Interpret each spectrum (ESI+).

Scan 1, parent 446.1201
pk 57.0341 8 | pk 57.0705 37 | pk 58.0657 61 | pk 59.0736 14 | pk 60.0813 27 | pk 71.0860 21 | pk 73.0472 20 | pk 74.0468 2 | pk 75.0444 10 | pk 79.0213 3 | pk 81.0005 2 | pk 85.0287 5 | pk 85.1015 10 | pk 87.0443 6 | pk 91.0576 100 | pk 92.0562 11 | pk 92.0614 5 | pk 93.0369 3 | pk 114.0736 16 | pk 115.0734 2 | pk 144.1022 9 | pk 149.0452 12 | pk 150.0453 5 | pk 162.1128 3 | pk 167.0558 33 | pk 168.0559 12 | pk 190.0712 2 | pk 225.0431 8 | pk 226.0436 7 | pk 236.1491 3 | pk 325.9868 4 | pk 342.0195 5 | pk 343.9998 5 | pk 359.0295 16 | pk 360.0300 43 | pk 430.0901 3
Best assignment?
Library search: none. Ranked ion formulas (unconfirmed): C21H24N3O4S2+ (score 0.27, explains 80%). Small ions: 168.0559 C10H6N3+, 87.0443 C4H7O2+, 85.1015 C6H13+, 85.0287 C4H5O2+, 75.0444 C3H7O2+, 71.0860 C5H11+, 60.0813 C3H10N+, 58.0657 C3H8N+, 57.0705 C4H9+, 57.0341 C3H5O+. RT = 588 s

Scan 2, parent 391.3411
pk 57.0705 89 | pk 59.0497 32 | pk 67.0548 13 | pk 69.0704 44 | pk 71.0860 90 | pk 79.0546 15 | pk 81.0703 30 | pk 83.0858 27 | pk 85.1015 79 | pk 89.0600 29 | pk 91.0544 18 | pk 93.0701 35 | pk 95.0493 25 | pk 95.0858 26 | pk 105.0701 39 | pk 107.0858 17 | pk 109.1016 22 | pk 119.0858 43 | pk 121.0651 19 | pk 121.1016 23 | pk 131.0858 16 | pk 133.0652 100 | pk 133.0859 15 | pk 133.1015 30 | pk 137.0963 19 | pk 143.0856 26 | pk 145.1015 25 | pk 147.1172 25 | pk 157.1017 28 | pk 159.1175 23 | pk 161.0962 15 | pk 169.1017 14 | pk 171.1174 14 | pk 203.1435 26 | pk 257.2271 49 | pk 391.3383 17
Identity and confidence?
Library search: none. Ranked ion formulas (unconfirmed): C22H47O5+ (score 0.65, explains 95%). The first would be C22H46O5 as [M+H]+. Assuming C22H47O5+: assigned ions: 159.1175 C12H15+, 147.1172 C11H15+, 145.1015 C11H13+, 137.0963 C9H13O+, 133.1015 C10H13+, 131.0858 C10H11+, 121.1016 C9H13+, 121.0651 C8H9O+, 119.0858 C9H11+, 109.1016 C8H13+, 107.0858 C8H11+, 105.0701 C8H9+, 95.0858 C7H11+, 95.0493 C6H7O+, 93.0701 C7H9+, 91.0544 C7H7+, 85.1015 C6H13+, 83.0858 C6H11+, 81.0703 C6H9+, 79.0546 C6H7+, 71.0860 C5H11+, 69.0704 C5H9+, 67.0548 C5H7+, 59.0497 C3H7O+, 57.0705 C4H9+. RT = 593 s

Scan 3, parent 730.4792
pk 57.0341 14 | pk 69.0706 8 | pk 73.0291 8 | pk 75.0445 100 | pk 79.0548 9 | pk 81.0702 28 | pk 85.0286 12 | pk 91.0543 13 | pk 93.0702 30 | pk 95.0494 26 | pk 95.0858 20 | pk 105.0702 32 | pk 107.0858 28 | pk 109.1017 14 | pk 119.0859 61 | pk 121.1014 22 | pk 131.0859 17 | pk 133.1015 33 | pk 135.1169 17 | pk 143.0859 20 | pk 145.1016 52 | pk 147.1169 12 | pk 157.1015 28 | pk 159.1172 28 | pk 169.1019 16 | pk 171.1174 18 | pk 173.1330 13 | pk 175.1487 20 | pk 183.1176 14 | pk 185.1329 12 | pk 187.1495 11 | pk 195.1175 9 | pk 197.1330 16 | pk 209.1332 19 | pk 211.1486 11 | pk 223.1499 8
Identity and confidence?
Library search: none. Ranked ion formulas (unconfirmed): C42H69NO7P+ (score 0.15, explains 100%). Small ions: 173.1330 C13H17+, 171.1174 C13H15+, 169.1019 C13H13+, 159.1172 C12H15+, 157.1015 C12H13+, 147.1169 C11H15+, 145.1016 C11H13+, 143.0859 C11H11+, 135.1169 C10H15+, 133.1015 C10H13+, 131.0859 C10H11+, 121.1014 C9H13+, 119.0859 C9H11+, 109.1017 C8H13+, 107.0858 C8H11+, 105.0702 C8H9+, 95.0858 C7H11+, 93.0702 C7H9+, 91.0543 C7H7+, 85.0286 C4H5O2+, 81.0702 C6H9+, 79.0548 C6H7+, 75.0445 C3H7O2+, 73.0291 C3H5O2+, 69.0706 C5H9+, 57.0341 C3H5O+. RT = 603 s

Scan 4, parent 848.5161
pk 51.0240 1 | pk 51.0266 1 | pk 69.9009 1 | pk 73.0651 2 | pk 79.0549 3 | pk 87.0444 9 (C4H7O2+) | pk 89.0600 54 | pk 91.0546 5 (C7H7+) | pk 103.0546 3 | pk 105.0702 100 (C8H9+) | pk 107.0712 2 | pk 117.0915 2 | pk 119.0863 2 | pk 121.0651 12 (C8H9O+) | pk 130.0875 2 | pk 131.0713 3 | pk 131.0859 8 (C10H11+) | pk 133.0863 32 | pk 147.0809 14 (C10H11O+) | pk 149.0967 4 (C10H13O+) | pk 175.0975 3 | pk 177.1127 10 | pk 225.1282 22 (C16H17O+) | pk 251.1453 4 | pk 262.3308 1 | pk 269.1558 3 | pk 315.1836 1 | pk 373.2196 7 | pk 412.0713 1 | pk 447.3528 2 | pk 678.3955 2
Best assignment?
Ion formula probably C46H74NO13+. RT = 572 s

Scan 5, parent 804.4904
pk 79.0548 2 | pk 87.0443 8 (C4H7O2+) | pk 89.0600 47 | pk 91.0546 2 | pk 103.0550 3 | pk 105.0702 100 (C8H9+) | pk 107.0709 2 | pk 121.0649 9 (C8H9O+) | pk 129.0190 2 | pk 129.0703 2 | pk 131.0865 6 (C10H11+) | pk 133.0862 28 | pk 147.0814 7 (C10H11O+) | pk 149.0977 2 | pk 165.0919 2 | pk 177.1134 6 | pk 209.1150 2 | pk 223.1130 2 | pk 225.1283 21 (C16H17O+) | pk 251.1443 3 | pk 269.1554 4 (C18H21O2+) | pk 313.1817 3 | pk 373.2199 8 | pk 390.3773 2
What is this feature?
C44H70NO12+; most likely C44H66O12 as [M+NH4]+. No structure assigned. RT = 572 s

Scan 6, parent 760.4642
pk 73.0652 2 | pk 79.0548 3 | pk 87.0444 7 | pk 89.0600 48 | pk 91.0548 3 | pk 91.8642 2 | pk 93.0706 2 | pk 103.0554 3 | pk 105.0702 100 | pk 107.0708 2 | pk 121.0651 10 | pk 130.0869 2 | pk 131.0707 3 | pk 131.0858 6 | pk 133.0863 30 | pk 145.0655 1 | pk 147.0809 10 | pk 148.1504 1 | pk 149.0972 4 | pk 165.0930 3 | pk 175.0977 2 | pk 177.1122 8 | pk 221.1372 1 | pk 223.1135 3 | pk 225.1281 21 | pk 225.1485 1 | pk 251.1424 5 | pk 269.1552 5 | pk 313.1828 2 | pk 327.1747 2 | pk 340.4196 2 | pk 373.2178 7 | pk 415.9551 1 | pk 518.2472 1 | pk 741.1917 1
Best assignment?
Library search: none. Formula: undetermined. Small ions: 131.0858 C10H11+, 105.0702 C8H9+, 89.0600 C4H9O2+, 87.0444 C4H7O2+. Often a marker: 89.0600 (polyethylene glycol unit); isomers are possible. RT = 572 s

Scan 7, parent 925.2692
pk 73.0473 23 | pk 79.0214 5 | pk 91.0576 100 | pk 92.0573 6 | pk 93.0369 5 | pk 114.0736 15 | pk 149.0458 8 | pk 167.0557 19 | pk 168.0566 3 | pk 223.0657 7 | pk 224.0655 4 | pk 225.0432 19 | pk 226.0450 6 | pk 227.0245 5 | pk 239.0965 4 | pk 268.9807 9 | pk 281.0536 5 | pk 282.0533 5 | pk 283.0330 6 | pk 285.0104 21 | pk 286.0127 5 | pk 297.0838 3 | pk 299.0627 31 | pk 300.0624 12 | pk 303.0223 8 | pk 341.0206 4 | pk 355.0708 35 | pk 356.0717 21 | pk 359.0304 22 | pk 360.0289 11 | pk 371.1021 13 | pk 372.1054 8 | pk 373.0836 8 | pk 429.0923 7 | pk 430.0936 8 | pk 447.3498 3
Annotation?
Likely siloxane background ion. RT = 592 s

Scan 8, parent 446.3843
pk 57.0341 4 (C3H5O+) | pk 57.0705 17 (C4H9+) | pk 58.0657 32 (C3H8N+) | pk 59.0735 7 | pk 60.0813 13 (C3H10N+) | pk 69.0704 1 | pk 71.0860 12 (C5H11+) | pk 73.0472 7 | pk 74.0468 1 | pk 75.0444 5 (C3H7O2+) | pk 79.0213 1 | pk 81.0006 1 | pk 84.0811 1 | pk 85.0287 3 (C4H5O2+) | pk 85.1014 6 (C6H13+) | pk 87.0443 3 (C4H7O2+) | pk 91.0576 29 | pk 92.0561 3 | pk 92.0613 2 | pk 93.0370 1 | pk 105.0548 1 | pk 114.0736 4 | pk 131.0706 1 | pk 144.1023 4 (C7H14NO2+) | pk 149.0450 4 (C5H9O5+) | pk 150.0446 1 | pk 162.1132 2 (C7H16NO3+) | pk 167.0558 8 | pk 168.0560 3 | pk 225.0436 2 | pk 226.0442 2 | pk 236.1507 1 (C10H22NO5+) | pk 325.9879 1 | pk 359.0284 2 | pk 360.0294 6 | pk 446.3853 100 (C25H52NO5+ (precursor))
Which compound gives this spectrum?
The ion is C25H52NO5+. A better scan would help confirm this. RT = 585 s

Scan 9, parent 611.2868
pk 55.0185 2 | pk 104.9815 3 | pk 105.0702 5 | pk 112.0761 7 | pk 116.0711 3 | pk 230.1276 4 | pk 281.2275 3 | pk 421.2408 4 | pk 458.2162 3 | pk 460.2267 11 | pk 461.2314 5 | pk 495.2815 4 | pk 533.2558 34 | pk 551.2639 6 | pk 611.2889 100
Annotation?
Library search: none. Formula: undetermined. Small ions: 116.0711 C5H10NO2+, 112.0761 C6H10NO+, 105.0702 C8H9+, 55.0185 C3H3O+. RT = 578 s

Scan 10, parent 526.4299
pk 55.0548 3 | pk 57.0705 58 (C4H9+) | pk 59.0497 1 | pk 69.0704 7 (C5H9+) | pk 71.0860 53 (C5H11+) | pk 73.0652 5 (C4H9O+) | pk 83.0858 5 (C6H11+) | pk 85.1015 35 (C6H13+) | pk 87.0443 5 (C4H7O2+) | pk 89.0599 100 | pk 97.1014 4 | pk 99.1170 2 | pk 103.0390 2 | pk 107.0706 2 | pk 111.1171 4 (C8H15+) | pk 117.0913 5 (C6H13O2+) | pk 125.1327 1 | pk 130.0862 2 | pk 131.0706 1 | pk 133.0862 60 | pk 177.1125 16 | pk 195.1237 1 | pk 221.1389 3 | pk 239.1495 2 | pk 257.2477 1 | pk 271.2649 3 | pk 283.1756 3 | pk 315.2902 3 | pk 327.2022 11 (C14H31O8+ (C13H29N lost)) | pk 447.3483 2 | pk 509.4070 7 (C27H57O8+ (NH3 lost))
What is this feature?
[M+NH4]+ of C27H56O8; a weak lead is CCCCCCCCCCCCCOCCOCCOCCOCCOCCOCCOCCO or something close to it. Likely class: Organooxygen compounds. RT = 582 s.
Ranked candidates for C27H56O8 [M+NH4]+: CCCCCCCCCCCCCOCCOCCOCCOCCOCCOCCOCCO 0.69; CC(C)CCCCCCCCCCOCCOCCOCCOCCOCCOCCOCCO 0.04; not listed 0.27

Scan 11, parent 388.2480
pk 55.0549 76 (C4H7+) | pk 60.0452 7 (C2H6NO+) | pk 67.0547 14 (C5H7+) | pk 69.0705 10 (C5H9+) | pk 79.0547 15 (C6H7+) | pk 81.0702 24 (C6H9+) | pk 83.0859 100 (C6H11+) | pk 91.0545 12 (C7H7+) | pk 93.0701 12 (C7H9+) | pk 95.0498 7 (C6H7O+) | pk 95.0859 14 (C7H11+) | pk 105.0702 17 (C8H9+) | pk 106.0507 7 (C3H8NO3+) | pk 107.0858 11 (C8H11+) | pk 109.0656 7 (C7H9O+) | pk 109.1020 7 (C8H13+) | pk 115.1120 16 (C7H15O+) | pk 117.0703 9 (C9H9+) | pk 135.0807 17 (C9H11O+) | pk 141.0553 10 (C7H9O3+) | pk 145.0660 7 (C10H9O+) | pk 151.0763 7 (C9H11O2+) | pk 162.0919 27 (C10H12NO+) | pk 163.0757 45 (C10H11O2+) | pk 165.0910 9 (C10H13O2+) | pk 167.1434 15 (C11H19O+) | pk 178.0868 29 (C10H12NO2+) | pk 179.0710 10 (C10H11O3+) | pk 180.1024 27 (C10H14NO2+) | pk 181.0863 31 (C10H13O3+) | pk 232.0975 10 (C13H14NO3+ (C10H20O lost)) | pk 288.1599 16 (C17H22NO3+ (C6H12O lost)) | pk 328.2307 7 | pk 356.2233 14 (C22H30NO3+ (CH4O lost)) | pk 358.2377 10 (C22H32NO3+ (CH2O lost)) | pk 388.2497 39 (C23H34NO4+ (precursor))
Annotation?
Ion formula probably C23H34NO4+. RT = 573 s

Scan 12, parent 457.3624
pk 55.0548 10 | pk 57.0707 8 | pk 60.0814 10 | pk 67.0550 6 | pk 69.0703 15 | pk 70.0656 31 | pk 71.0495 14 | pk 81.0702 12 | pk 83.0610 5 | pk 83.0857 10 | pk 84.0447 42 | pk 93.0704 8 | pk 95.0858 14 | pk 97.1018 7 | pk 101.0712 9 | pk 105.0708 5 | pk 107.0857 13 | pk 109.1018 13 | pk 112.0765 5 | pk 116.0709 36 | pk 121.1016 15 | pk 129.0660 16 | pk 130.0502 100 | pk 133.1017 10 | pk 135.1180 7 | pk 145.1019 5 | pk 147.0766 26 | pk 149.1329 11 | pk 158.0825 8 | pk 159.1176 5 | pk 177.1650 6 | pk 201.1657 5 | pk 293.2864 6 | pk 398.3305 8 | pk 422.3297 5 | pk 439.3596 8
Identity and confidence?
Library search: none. Formula: undetermined. Small ions: 158.0825 C7H12NO3+, 149.1329 C11H17+, 147.0766 C5H11N2O3+, 145.1019 C11H13+, 135.1180 C10H15+, 133.1017 C10H13+, 130.0502 C5H8NO3+, 129.0660 C5H9N2O2+, 121.1016 C9H13+, 116.0709 C5H10NO2+, 112.0765 C6H10NO+, 109.1018 C8H13+, 107.0857 C8H11+, 105.0708 C8H9+, 101.0712 C4H9N2O+, 97.1018 C7H13+, 95.0858 C7H11+, 93.0704 C7H9+, 84.0447 C4H6NO+, 83.0857 C6H11+, 83.0610 C4H7N2+, 81.0702 C6H9+, 71.0495 C4H7O+, 70.0656 C4H8N+, 69.0703 C5H9+, 67.0550 C5H7+, 60.0814 C3H10N+, 57.0707 C4H9+, 55.0548 C4H7+. Often a marker: 84.0447 (glutamate or glutamine fragment), 70.0656 (proline immonium); isomers are possible. RT = 593 s

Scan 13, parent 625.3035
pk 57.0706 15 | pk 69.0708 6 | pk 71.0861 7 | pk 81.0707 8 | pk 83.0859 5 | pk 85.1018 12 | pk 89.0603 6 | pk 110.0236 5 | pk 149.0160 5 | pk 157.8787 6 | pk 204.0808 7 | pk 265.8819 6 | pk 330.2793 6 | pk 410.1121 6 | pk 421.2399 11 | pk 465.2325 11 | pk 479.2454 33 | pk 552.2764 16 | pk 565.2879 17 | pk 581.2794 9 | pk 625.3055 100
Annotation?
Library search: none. Formula: undetermined. Neutral losses: C6H10O4 to 479.2454. Small ions: 110.0236 C5H4NO2+, 89.0603 C4H9O2+, 85.1018 C6H13+, 83.0859 C6H11+, 81.0707 C6H9+, 71.0861 C5H11+, 69.0708 C5H9+, 57.0706 C4H9+. Often a marker: 89.0603 (polyethylene glycol unit); isomers are possible. RT = 592 s

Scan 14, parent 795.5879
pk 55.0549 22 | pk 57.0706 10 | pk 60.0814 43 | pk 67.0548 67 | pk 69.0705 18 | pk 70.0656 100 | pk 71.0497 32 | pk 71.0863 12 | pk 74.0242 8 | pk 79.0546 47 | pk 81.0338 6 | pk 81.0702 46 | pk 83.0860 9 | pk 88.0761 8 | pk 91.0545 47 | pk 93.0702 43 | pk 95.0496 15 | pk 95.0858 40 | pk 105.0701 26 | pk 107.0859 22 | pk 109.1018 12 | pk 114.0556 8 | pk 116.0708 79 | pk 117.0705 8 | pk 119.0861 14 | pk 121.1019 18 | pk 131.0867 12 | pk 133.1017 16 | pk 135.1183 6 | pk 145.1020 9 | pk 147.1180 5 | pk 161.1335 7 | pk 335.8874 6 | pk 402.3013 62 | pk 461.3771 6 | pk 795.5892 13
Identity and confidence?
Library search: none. Formula: undetermined. Small ions: 161.1335 C12H17+, 147.1180 C11H15+, 145.1020 C11H13+, 133.1017 C10H13+, 131.0867 C10H11+, 121.1019 C9H13+, 119.0861 C9H11+, 117.0705 C9H9+, 116.0708 C5H10NO2+, 114.0556 C5H8NO2+, 109.1018 C8H13+, 107.0859 C8H11+, 105.0701 C8H9+, 95.0858 C7H11+, 95.0496 C6H7O+, 93.0702 C7H9+, 91.0545 C7H7+, 88.0761 C4H10NO+, 83.0860 C6H11+, 81.0702 C6H9+, 81.0338 C5H5O+, 79.0546 C6H7+, 74.0242 C2H4NO2+, 71.0863 C5H11+, 71.0497 C4H7O+, 70.0656 C4H8N+, 69.0705 C5H9+, 67.0548 C5H7+, 60.0814 C3H10N+, 57.0706 C4H9+, 55.0549 C4H7+. Often a marker: 91.0545 (benzyl or tropylium), 70.0656 (proline immonium); isomers are possible. RT = 590 s

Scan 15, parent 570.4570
pk 55.0548 2 | pk 57.0705 53 (C4H9+) | pk 69.0703 7 (C5H9+) | pk 71.0860 48 (C5H11+) | pk 73.0652 5 (C4H9O+) | pk 81.0702 3 | pk 83.0858 4 (C6H11+) | pk 85.1015 29 (C6H13+) | pk 87.0443 5 (C4H7O2+) | pk 89.0599 100 (C4H9O2+) | pk 93.0700 2 | pk 97.1015 3 | pk 99.1169 3 | pk 105.0702 2 | pk 107.0705 2 | pk 107.0859 5 (C8H11+) | pk 109.1012 3 | pk 111.1171 3 | pk 117.0913 5 (C6H13O2+) | pk 119.0857 2 | pk 125.1326 2 | pk 127.1121 3 | pk 130.0869 3 | pk 131.0704 2 | pk 133.0862 56 (C6H13O3+) | pk 149.0966 2 | pk 155.1073 2 | pk 163.1121 2 | pk 177.1126 16 (C8H17O4+) | pk 221.1371 2 | pk 271.2630 3 | pk 283.1751 2 | pk 315.2897 2 | pk 371.2278 6 (C16H35O9+ (C13H29N lost)) | pk 447.3495 2 | pk 553.4333 4
What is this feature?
[M+NH4]+ of C29H60O9; a weak lead is CCCCCCCCCCCCCOCCOCCOCCOCCOCCOCCOCCOCCO or something close to it. Likely class: Organooxygen compounds. RT = 584 s.
Ranked candidates for C29H60O9 [M+NH4]+: CCCCCCCCCCCCCOCCOCCOCCOCCOCCOCCOCCOCCO 0.41; CC(C)CCCCCCCCCCOCCOCCOCCOCCOCCOCCOCCOCCO 0.10; not listed 0.49

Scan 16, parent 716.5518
pk 55.0549 2 | pk 57.0705 29 (C4H9+) | pk 69.0704 4 (C5H9+) | pk 71.0860 26 (C5H11+) | pk 73.0652 8 (C4H9O+) | pk 83.0858 5 (C6H11+) | pk 85.1015 17 (C6H13+) | pk 87.0443 9 (C4H7O2+) | pk 89.0599 100 (C4H9O2+) | pk 91.0754 1 | pk 97.1014 5 (C7H13+) | pk 99.1169 1 | pk 107.0705 2 | pk 111.1171 3 | pk 117.0912 8 (C6H13O2+) | pk 125.1326 2 | pk 130.0866 3 | pk 131.0708 2 | pk 133.0862 49 (C6H13O3+) | pk 135.1017 1 | pk 161.1177 2 | pk 175.0969 2 | pk 177.1126 15 (C8H17O4+) | pk 221.1397 2 | pk 241.2529 1 | pk 283.1755 1 | pk 285.2796 4 | pk 329.3059 2 | pk 447.3465 2
Which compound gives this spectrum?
[M+NH4]+ of C36H74O12; a weak lead is CCCCCCCCCCCCCCOCCOCCOCCOCCOCCOCCOCCOCCOCCOCCOCCO or something close to it. Likely class: Organooxygen compounds. RT = 598 s.
Ranked candidates for C36H74O12 [M+NH4]+: CCCCCCCCCCCCCCOCCOCCOCCOCCOCCOCCOCCOCCOCCOCCOCCO 0.57; not listed 0.43

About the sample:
Sample origin: Cyanobacteria
MS platform: Q Exactive
Study design: Extracts and fractions of a cyanobacterium (strain 2286) were analysed by LC-MS/MS on a Q Exactive to benchmark data-dependent acquisition settings. Runs include crude extract, SPE fractions, and solvent blanks.
Run details: method: Q Exactive positive, data-dependent top 4
Study: Cyanobacteria 2286 metabolomics on Q Exactive
